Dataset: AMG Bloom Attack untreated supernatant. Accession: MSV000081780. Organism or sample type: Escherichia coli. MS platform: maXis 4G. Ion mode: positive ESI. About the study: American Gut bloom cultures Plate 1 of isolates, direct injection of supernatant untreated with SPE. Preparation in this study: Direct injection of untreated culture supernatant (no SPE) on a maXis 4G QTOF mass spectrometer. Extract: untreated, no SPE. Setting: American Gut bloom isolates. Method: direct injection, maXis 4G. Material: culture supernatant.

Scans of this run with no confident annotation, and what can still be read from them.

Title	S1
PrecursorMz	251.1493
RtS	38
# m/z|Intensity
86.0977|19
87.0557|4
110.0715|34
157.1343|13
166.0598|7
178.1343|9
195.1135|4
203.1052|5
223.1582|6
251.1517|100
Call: Best ion formula, uncertain: C12H19N4O2+. Class: Carboxylic acids and derivatives. A better scan would help confirm this. Estimated probability 0.88.
Candidates for C12H18N4O2 [M+H]+, with the chance of each: 35% Cyclo(histidyl-leucyl), CC(C)CC1NC(=O)C(Cc2cnc[nH]2)NC1=O; 65% something else
Annotated peaks: 87.0557: C3H7N2O+ (C9H12N2O lost); 110.0715: C5H8N3+ (C7H11NO2 lost); 157.1343: C8H17N2O+ (C4H2N2O lost); 178.1343: C10H16N3+ (C2H3NO2 lost); 195.1135: C10H15N2O2+ (C2H4N2 lost); 203.1052: C11H13N3O+•; 251.1517: precursor

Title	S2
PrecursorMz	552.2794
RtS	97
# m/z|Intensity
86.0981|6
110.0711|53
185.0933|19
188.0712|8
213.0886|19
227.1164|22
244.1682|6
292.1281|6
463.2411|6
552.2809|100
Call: Best ion formula, uncertain: C24H38N7O8+. This ion alone may not settle the call. Estimated probability 0.51.
Annotated peaks: 110.0711: C5H8N3+; 185.0933: C8H13N2O3+; 188.0712: C11H10NO2+; 213.0886: C10H9N6+; 552.2809: precursor

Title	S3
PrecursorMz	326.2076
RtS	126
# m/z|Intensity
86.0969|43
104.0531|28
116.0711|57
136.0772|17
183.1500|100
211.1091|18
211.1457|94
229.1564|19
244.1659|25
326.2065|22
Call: Best ion formula, uncertain: C16H28N3O4+. Estimated probability 0.58.
Candidates for C16H27N3O4 [M+H]+, with the chance of each: 20% Pro-Leu-Pro, CC(C)CC(NC(=O)C1CCCN1)C(=O)N1CCCC1C(=O)O; 16% Pro-Ile-Pro, CCC(C)C(NC(=O)C1CCCN1)C(=O)N1CCCC1C(=O)O; 8% Ile-Pro-Pro, CCC(C)C(N)C(=O)N1CCCC1C(=O)N1CCCC1C(=O)O; 6% Leu-Pro-Pro, CC(C)CC(N)C(=O)N1CCCC1C(=O)N1CCCC1C(=O)O; 50% something else
Annotated peaks: 86.0969: C5H12N+; 116.0711: C5H10NO2+; 183.1500: C10H19N2O+ (C6H9NO3 lost); 211.1091: C10H15N2O3+ (C6H13NO lost); 229.1564: C14H19N3+•; 244.1659: C11H22N3O3+ (C5H6O lost); 326.2065: precursor
